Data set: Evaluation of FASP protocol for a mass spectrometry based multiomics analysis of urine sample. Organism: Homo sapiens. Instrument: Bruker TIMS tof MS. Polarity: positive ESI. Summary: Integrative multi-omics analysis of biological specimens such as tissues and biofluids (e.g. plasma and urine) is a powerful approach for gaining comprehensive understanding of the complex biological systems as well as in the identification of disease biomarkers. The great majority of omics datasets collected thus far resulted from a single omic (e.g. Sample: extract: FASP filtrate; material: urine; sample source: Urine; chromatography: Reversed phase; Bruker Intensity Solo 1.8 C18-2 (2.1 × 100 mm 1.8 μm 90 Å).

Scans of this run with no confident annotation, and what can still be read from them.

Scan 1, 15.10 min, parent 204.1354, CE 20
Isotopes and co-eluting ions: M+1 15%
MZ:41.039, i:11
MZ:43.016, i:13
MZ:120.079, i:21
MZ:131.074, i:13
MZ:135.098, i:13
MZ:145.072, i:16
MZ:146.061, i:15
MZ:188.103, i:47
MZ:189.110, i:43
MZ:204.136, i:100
Composition C13H18NO+; not identified further. A better scan would help confirm this.

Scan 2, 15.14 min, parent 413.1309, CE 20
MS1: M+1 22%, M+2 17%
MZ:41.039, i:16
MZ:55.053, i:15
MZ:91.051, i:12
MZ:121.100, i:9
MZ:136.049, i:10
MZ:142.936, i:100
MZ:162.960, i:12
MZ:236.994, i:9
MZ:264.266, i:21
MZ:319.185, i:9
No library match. No formula scored well. By mass alone: 55.053 C4H7+, 41.039 C3H5+.

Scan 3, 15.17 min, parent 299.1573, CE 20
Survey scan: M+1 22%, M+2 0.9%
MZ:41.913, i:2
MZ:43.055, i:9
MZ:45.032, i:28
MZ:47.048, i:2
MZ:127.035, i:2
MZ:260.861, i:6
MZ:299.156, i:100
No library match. Ranked ion formulas (unconfirmed): C14H23N2O5+ (score 0.35, explains 74%). By mass alone: 47.048 C2H7O+, 45.032 C2H5O+, 43.055 C3H7+.

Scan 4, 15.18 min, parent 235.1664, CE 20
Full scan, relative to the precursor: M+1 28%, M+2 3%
MZ:45.033, i:22, assignment:C2H5O+
MZ:55.969, i:3
MZ:56.052, i:13
MZ:57.069, i:100, assignment:C4H9+
MZ:156.916, i:3
MZ:179.106, i:12, assignment:C11H15O2+ (C4H8 lost)
MZ:179.220, i:3
MZ:180.108, i:24
MZ:181.936, i:3
MZ:235.163, i:15
Likely formula C15H22O2 ([M+H]+, ion C15H23O2+). A better scan would help confirm this. Estimated probability 0.93.
Candidates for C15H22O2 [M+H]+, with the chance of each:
3,5-Ditert-butyl-4-hydroxybenzaldehyde, CC(C)(C)c1cc(C=O)cc(C(C)(C)C)c1O 0.21
3,5-Di-tert-butylsalicylaldehyde, CC(C)(C)c1cc(C=O)c(O)c(C(C)(C)C)c1 0.18
3,5-Di-tert-butylbenzoic acid, CC(C)(C)c1cc(C(=O)O)cc(C(C)(C)C)c1 0.03
none of these 0.58

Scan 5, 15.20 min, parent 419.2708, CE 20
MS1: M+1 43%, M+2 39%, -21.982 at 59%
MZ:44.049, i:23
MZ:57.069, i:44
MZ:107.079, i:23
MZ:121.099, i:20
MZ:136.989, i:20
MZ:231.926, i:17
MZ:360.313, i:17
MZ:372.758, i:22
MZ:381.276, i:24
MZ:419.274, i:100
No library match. No formula scored well. By mass alone: 57.069 C4H9+, 44.049 C2H6N+.

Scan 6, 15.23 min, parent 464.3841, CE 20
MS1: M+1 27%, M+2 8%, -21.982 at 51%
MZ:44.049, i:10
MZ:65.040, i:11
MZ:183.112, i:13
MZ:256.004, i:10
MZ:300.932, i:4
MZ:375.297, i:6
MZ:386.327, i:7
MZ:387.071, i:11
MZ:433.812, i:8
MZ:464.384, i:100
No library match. No formula scored well. By mass alone: 65.040 C5H5+, 44.049 C2H6N+.

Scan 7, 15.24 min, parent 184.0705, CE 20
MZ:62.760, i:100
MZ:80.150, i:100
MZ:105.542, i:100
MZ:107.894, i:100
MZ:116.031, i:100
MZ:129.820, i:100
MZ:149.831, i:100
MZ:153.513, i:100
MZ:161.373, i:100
Composition C5H15NO4P+; not identified further. Possibly formed in the source. Some main peaks are unassigned, so the spectrum may be mixed.

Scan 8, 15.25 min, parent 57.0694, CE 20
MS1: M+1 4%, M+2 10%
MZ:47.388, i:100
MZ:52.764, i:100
Ion formula probably C4H9+. Possibly formed in the source. Some main peaks are unassigned, so the spectrum may be mixed.

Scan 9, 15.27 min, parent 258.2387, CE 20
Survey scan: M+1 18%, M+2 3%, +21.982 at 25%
MZ:43.040, i:34
MZ:43.054, i:52, assignment:C3H7+
MZ:43.061, i:23
MZ:44.049, i:100, assignment:C2H6N+
MZ:57.069, i:44, assignment:C4H9+
MZ:72.042, i:40, assignment:C3H6NO+
MZ:86.068, i:36
MZ:230.249, i:47, assignment:C14H32NO+ (CO lost)
MZ:231.246, i:53
MZ:241.233, i:31
Ion formula probably C15H32NO2+. A better scan would help confirm this. Estimated probability 0.73.
Candidates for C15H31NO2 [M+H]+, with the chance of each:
NAE 13:0, CCCCCCCCCCCCC(=O)NCCO 0.29
none of these 0.71

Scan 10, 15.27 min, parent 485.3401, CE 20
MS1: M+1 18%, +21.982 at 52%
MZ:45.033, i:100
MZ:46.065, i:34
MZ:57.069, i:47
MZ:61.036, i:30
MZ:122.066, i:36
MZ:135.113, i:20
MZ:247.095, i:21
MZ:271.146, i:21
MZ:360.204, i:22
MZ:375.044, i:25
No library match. No formula scored well. By mass alone: 57.069 C4H9+, 46.065 C2H8N+, 45.033 C2H5O+.

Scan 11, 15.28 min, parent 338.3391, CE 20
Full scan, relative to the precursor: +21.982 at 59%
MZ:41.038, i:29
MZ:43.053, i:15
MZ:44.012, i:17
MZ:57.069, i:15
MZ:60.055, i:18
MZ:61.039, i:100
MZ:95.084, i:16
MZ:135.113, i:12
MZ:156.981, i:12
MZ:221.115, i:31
Ion formula probably C22H44NO+. This spectrum alone may not be enough to confirm it. Some main peaks are unassigned, so the spectrum may be mixed.

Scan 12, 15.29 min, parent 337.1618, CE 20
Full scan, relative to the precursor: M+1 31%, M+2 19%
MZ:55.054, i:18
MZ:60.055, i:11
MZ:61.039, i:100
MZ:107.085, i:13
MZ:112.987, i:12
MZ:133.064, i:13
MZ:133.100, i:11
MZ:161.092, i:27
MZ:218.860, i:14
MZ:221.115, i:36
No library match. No formula scored well. By mass alone: 55.054 C4H7+.

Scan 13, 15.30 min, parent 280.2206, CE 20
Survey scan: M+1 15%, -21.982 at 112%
MZ:41.038, i:100, assignment:C3H5+
MZ:49.990, i:14
MZ:57.068, i:80, assignment:C4H9+
MZ:71.049, i:53, assignment:C4H7O+
MZ:108.037, i:14
MZ:112.057, i:14
MZ:125.060, i:84
MZ:140.858, i:14
MZ:191.177, i:66
MZ:267.158, i:48
Likely formula C15H31NO2 ([M+Na]+, ion C15H31NNaO2+). This ion alone may not settle the call. Estimated probability 0.84.

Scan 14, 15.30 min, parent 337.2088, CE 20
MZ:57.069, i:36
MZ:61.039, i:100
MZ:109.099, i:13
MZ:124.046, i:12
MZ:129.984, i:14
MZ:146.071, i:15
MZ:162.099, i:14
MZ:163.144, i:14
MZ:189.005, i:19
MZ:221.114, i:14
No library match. Ranked ion formulas (unconfirmed): C18H29N2O4+ (score 0.23, explains 70%). By mass alone: 57.069 C4H9+. The spectrum may be mixed.

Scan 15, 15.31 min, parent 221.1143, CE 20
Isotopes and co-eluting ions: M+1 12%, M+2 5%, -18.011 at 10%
MZ:41.038, i:57, assignment:C3H5+
MZ:57.069, i:100, assignment:C4H9+
MZ:71.048, i:63, assignment:C4H7O+
MZ:91.052, i:24, assignment:C7H7+
MZ:116.063, i:19
MZ:131.045, i:20
MZ:133.102, i:24, assignment:C10H13+ (C3H4O3 lost)
MZ:137.064, i:38
MZ:165.052, i:69, assignment:C9H9O3+ (C4H8 lost)
MZ:179.104, i:65, assignment:C11H15O2+ (C2H2O lost)
Ion formula probably C13H17O3+. A better scan would help confirm this. Estimated probability 0.73.
